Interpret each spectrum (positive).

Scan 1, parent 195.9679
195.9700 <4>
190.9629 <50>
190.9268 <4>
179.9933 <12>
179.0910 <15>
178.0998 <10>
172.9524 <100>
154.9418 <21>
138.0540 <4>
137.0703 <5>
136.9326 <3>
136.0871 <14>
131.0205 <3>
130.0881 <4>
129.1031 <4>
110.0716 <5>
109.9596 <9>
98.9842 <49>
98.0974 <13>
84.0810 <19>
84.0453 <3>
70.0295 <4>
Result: Formula: undetermined. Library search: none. Eluted at 17 s.

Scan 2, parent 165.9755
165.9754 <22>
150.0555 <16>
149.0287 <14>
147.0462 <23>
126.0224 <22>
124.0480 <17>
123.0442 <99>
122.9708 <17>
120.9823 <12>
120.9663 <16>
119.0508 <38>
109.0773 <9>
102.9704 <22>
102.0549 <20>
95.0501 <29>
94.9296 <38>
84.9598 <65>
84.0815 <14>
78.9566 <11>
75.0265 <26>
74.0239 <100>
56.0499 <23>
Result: Losses from the precursor: HNCO to 122.9708. Formula: undetermined. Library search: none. Eluted at 21 s.

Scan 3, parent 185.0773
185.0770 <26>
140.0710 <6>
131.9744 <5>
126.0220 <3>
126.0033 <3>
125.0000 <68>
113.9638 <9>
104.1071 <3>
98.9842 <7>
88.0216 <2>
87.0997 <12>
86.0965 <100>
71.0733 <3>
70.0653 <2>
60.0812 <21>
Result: Composition C5H15NO4P+; not identified further. What was isolated is the M+1 isotope of that ion. Estimated probability 0.96. Eluted at 26 s.

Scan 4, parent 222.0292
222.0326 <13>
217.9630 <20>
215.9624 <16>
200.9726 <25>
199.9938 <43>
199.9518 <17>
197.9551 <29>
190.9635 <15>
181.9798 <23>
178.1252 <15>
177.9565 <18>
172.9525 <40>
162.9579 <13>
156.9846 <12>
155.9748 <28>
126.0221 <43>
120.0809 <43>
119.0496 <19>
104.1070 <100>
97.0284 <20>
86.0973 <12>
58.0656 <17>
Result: Likely formula C5H14NO4P ([M+K]+, ion C5H14KNO4P+). Much of the strong signal is not assigned to this ion. Eluted at 47 s.

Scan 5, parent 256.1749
252.9213 <6>
250.9411 <5>
240.1553 <8>
239.1489 <55> (C10H23O6+ (loss of NH3))
234.9520 <24>
232.9303 <6>
231.9975 <6>
204.0040 <5>
177.1134 <7> (C8H17O4+ (loss of C2H9NO2))
151.0984 <6>
140.0696 <13>
133.0863 <60> (C6H13O3+ (loss of C4H13NO3))
125.0013 <4>
113.0550 <5>
112.0507 <100>
104.1070 <60>
97.1022 <4>
89.0598 <100> (C4H9O2+ (loss of C6H17NO4))
86.0969 <4>
84.9604 <13>
71.0862 <8> (C5H11+ (loss of C5H15NO6))
57.0706 <14> (C4H9+ (loss of C6H17NO6))
Result: Composition C10H26NO6+; not identified further. Estimated probability 1.00. Eluted at 63 s.

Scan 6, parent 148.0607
148.0607 <8> (C5H10NO4+ precursor)
144.9846 <5>
140.9531 <4>
139.9836 <4>
132.0053 <4>
130.9680 <6>
130.0502 <30> (C5H8NO3+ (loss of H2O))
126.9737 <7>
125.9611 <8>
124.0166 <7>
122.0194 <27>
121.9663 <7>
121.0286 <7>
116.9678 <7>
107.9515 <4>
102.0550 <31> (C4H8NO2+ (loss of CH2O2))
99.0043 <9>
97.0086 <7>
85.0486 <5>
84.0815 <6>
84.0445 <100> (C4H6NO+ (loss of CH2O2 + H2O))
67.9357 <5>
Result: [M+H]+ of C5H9NO4, probably glutamic acid, NC(CCC(=O)O)C(=O)O. A better scan would help confirm this. Estimated probability 0.78. Eluted at 80 s.
Candidates for C5H9NO4 [M+H]+, with the chance of each: glutamic acid, NC(CCC(=O)O)C(=O)O (0.78); something else (0.22)

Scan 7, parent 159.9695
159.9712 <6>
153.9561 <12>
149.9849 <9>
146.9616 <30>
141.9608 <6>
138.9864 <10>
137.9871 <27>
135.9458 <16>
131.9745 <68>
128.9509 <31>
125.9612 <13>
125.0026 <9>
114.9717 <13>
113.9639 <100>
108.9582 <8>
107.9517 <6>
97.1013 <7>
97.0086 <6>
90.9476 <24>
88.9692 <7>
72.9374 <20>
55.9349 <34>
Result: Reads as inorganic or metal-containing ion. Estimated probability 0.80. Eluted at 99 s.

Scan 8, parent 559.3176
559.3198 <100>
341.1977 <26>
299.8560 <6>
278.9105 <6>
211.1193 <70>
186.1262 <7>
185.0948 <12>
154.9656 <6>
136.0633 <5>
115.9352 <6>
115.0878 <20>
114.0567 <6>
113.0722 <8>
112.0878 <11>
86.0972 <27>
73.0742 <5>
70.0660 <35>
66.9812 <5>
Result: By mass alone: 115.0878 C5H11N2O+, 86.0972 C5H12N+, 70.0660 C4H8N+. Commonly read as 86.0972 (leucine or isoleucine immonium), 70.0660 (proline immonium), though other structures fit. Formula: undetermined. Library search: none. Eluted at 101 s.

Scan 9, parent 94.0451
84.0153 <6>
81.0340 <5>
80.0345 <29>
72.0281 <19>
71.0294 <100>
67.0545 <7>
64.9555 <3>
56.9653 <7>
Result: Formula: undetermined. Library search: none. Eluted at 106 s.

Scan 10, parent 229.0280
211.0201 <2>
184.0262 <8>
183.0225 <86> (C7H7N2O2S+ (loss of CH2O2))
173.0101 <8>
172.0063 <100> (C6H6NO3S+ (loss of C2H3NO))
99.0448 <2>
Result: Likely formula C8H8N2O4S ([M+H]+, ion C8H9N2O4S+). Estimated probability 0.85. Eluted at 114 s.
Candidates for C8H8N2O4S [M+H]+, with the chance of each: CC(=O)c1nc(C(=O)NCC(=O)O)cs1 (in silico) (0.20); something else (0.80)

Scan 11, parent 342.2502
342.2524 <4> (C15H36NO7+ precursor)
327.2061 <18>
298.1978 <6>
297.1902 <53> (C13H29O7+ (loss of C2H7N))
239.1511 <5>
238.0867 <4>
177.1142 <11> (C11H15NO+•)
147.1030 <4>
146.0651 <4>
136.0640 <5>
133.0862 <100> (C6H13O3+)
129.1032 <7>
120.0822 <4>
110.0726 <4>
107.0717 <5>
89.0597 <99> (C4H9O2+)
87.0444 <4> (C4H7O2+)
86.0966 <26>
84.0813 <11>
84.0452 <6>
72.0815 <13>
70.0654 <31>
Result: Tentative composition C15H36NO7+. Estimated probability 0.79. Eluted at 117 s.

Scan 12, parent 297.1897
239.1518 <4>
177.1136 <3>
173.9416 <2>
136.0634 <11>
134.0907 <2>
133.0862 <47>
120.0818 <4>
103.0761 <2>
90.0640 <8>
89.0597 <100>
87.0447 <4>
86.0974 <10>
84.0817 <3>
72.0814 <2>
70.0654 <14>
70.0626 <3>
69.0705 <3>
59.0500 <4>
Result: By mass alone: 89.0597 C4H9O2+, 86.0974 C5H12N+, 70.0654 C4H8N+. Commonly read as 89.0597 (polyethylene glycol unit), though other structures fit. Formula: undetermined. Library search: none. Eluted at 118 s.

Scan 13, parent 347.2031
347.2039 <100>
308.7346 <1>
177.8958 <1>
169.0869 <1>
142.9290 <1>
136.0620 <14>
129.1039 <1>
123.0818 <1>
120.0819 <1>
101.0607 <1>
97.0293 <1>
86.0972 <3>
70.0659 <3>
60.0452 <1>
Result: By mass alone: 120.0819 C8H10N+, 101.0607 C5H9O2+, 97.0293 C5H5O2+, 86.0972 C5H12N+, 70.0659 C4H8N+, 60.0452 C2H6NO+. Commonly read as 86.0972 (leucine or isoleucine immonium), 70.0659 (proline immonium), though other structures fit. Formula: undetermined. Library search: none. Eluted at 145 s.

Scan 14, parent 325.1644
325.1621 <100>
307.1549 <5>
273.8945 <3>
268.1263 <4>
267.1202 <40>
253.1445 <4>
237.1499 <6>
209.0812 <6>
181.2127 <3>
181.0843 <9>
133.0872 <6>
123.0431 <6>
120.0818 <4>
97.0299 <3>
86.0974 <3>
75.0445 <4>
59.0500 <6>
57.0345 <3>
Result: Losses from the precursor: H2O to 307.1549. By mass alone: 120.0818 C8H10N+, 86.0974 C5H12N+, 75.0445 C3H7O2+, 59.0500 C3H7O+, 57.0345 C3H5O+. Formula: undetermined. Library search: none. Eluted at 152 s.

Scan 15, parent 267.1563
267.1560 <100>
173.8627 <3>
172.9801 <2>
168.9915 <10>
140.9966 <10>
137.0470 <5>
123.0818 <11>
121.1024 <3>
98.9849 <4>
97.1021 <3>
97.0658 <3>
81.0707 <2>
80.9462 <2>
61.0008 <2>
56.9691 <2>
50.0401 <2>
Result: Tentative composition C13H24NaO4+. A better scan would help confirm this. Eluted at 155 s.

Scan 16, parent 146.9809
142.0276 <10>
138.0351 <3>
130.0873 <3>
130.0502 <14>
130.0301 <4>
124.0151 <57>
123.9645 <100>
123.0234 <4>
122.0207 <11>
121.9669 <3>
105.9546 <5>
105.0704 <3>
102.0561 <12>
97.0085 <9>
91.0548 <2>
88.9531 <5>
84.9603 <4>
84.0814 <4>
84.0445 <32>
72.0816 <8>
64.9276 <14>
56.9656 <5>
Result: Formula: undetermined. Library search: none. Eluted at 165 s.

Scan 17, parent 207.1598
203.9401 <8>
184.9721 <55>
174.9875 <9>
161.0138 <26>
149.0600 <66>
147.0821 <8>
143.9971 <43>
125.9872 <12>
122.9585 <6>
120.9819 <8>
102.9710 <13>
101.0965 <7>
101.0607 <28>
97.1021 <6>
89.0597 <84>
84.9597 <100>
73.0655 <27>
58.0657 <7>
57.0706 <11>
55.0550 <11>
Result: Composition C10H23O4+; not identified further. Much of the strong signal is not assigned to this ion. Eluted at 168 s.

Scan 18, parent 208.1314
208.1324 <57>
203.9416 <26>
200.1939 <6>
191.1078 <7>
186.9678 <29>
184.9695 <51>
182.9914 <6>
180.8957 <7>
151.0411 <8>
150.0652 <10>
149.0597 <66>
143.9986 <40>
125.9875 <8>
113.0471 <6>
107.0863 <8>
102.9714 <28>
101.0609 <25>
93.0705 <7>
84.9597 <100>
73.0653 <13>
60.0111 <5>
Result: By mass alone: 101.0609 C5H9O2+, 73.0653 C4H9O+. Formula: undetermined. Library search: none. Eluted at 171 s.

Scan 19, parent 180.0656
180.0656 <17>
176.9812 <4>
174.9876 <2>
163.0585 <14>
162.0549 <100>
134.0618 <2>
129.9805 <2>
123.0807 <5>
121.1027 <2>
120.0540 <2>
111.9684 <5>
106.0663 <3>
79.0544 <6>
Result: Losses from the precursor: H2O to 162.0549. Tentative formulas, best first: C9H10NO3+ (45% of fragment height). The first would be C9H9NO3 as [M+H]+. Assuming C9H10NO3+: fragment formulas: 162.0549 C9H8NO2+, 79.0544 C6H7+. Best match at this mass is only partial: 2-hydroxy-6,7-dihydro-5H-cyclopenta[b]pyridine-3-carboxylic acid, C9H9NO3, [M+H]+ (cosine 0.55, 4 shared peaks). Eluted at 188 s.

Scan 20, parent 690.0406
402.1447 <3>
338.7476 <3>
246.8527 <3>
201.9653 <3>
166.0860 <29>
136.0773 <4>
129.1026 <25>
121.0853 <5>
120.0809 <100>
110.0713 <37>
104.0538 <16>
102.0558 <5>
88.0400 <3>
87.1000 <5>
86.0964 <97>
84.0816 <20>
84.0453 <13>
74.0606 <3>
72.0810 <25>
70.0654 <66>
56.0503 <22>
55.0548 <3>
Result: By mass alone: 120.0809 C8H10N+, 86.0964 C5H12N+, 84.0816 C5H10N+, 84.0453 C4H6NO+, 72.0810 C4H10N+, 70.0654 C4H8N+, 56.0503 C3H6N+. Commonly read as 120.0809 (phenylalanine immonium), 86.0964 (leucine or isoleucine immonium), 84.0816 (lysine or pipecolate immonium), though other structures fit. Formula: undetermined. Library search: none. Eluted at 215 s.

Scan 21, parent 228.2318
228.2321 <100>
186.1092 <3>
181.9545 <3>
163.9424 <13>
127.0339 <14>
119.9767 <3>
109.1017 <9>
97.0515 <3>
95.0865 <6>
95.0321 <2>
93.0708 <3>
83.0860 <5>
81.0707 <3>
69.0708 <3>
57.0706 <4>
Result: Tentative composition C14H30NO+. Eluted at 218 s.

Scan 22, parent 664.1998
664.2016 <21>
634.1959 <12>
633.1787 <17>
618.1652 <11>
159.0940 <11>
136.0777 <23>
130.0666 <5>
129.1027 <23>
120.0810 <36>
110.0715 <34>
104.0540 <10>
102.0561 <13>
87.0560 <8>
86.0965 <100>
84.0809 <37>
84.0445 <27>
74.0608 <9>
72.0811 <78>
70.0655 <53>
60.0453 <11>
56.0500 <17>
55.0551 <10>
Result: By mass alone: 120.0810 C8H10N+, 102.0561 C4H8NO2+, 87.0560 C3H7N2O+, 86.0965 C5H12N+, 84.0809 C5H10N+, 84.0445 C4H6NO+, 74.0608 C3H8NO+, 72.0811 C4H10N+, 70.0655 C4H8N+, 60.0453 C2H6NO+, 56.0500 C3H6N+, 55.0551 C4H7+. Commonly read as 120.0810 (phenylalanine immonium), 86.0965 (leucine or isoleucine immonium), 84.0809 (lysine or pipecolate immonium), though other structures fit. Formula: undetermined. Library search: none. Eluted at 241 s.

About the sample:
Source: Mus musculus
Instrument: Q-Exactive
Preparation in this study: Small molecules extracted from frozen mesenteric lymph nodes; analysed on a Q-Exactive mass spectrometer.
Run details: time: 4 weeks; treatment: IHH exposure in chamber; material: mesenteric lymph node; genotype: LDLR knockout; medium: high-fat diet; latitude and longitude as deposited: 32.84 N, 117.26 W
Dataset: Mouse Mesenteric Lymph Node Metabolites
Keywords: Mouse, Lymph Node
